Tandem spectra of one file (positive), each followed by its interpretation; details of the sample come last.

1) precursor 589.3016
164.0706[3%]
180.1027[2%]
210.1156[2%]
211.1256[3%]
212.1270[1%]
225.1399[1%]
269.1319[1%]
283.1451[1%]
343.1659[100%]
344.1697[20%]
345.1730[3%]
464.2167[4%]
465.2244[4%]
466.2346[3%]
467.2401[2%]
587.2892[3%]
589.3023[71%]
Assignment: [M+H]+ of C33H40N4O6; best candidate, uncertain: C=CC1=C(C)C(CC2=NC(=Cc3[nH]c(CC4NC(=O)C(C)=C4CC)c(C)c3CCC(=O)O)C(CCC(=O)O)=C2C)NC1=O. Retention 3.6 min.
Peaks:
- 343.1659 C19H23N2O4+
- 464.2167 C26H30N3O5+
- 589.3023 C33H41N4O6+ precursor
Structure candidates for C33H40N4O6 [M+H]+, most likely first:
- C=CC1=C(C)C(CC2=NC(=Cc3[nH]c(CC4NC(=O)C(C)=C4CC)c(C)c3CCC(=O)O)C(CCC(=O)O)=C2C)NC1=O (59%)
- not listed (41%)

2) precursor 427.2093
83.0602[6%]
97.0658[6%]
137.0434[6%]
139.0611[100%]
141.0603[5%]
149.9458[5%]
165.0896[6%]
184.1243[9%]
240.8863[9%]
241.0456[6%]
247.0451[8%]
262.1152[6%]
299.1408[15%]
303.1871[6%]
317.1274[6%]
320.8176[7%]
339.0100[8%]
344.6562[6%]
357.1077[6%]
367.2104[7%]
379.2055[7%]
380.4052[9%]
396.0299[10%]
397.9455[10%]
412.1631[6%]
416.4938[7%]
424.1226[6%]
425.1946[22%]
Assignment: Fragments with one fitting formula: 97.0658 C6H9O+, 83.0602 C4H7N2+. Formula: undetermined. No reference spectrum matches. Retention 3.6 min.

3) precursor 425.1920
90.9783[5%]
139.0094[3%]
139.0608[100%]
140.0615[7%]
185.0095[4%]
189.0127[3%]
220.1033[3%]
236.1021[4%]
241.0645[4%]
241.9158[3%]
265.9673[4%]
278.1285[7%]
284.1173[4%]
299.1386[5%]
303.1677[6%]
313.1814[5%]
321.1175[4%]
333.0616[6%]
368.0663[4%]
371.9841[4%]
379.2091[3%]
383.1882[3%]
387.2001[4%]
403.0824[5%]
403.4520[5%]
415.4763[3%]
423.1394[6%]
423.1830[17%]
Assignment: Formula: undetermined. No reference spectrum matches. Retention 3.6 min.

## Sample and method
Organism or sample type: Homo sapiens
MS platform: impact
Run details: clinical group: healthy; extract: ethanol-water (9:1); material: feces; time: day 2; method: C18 reverse phase, ESI positive, Maxis Impact HD
Dataset: Malawi Legume Study
MassIVE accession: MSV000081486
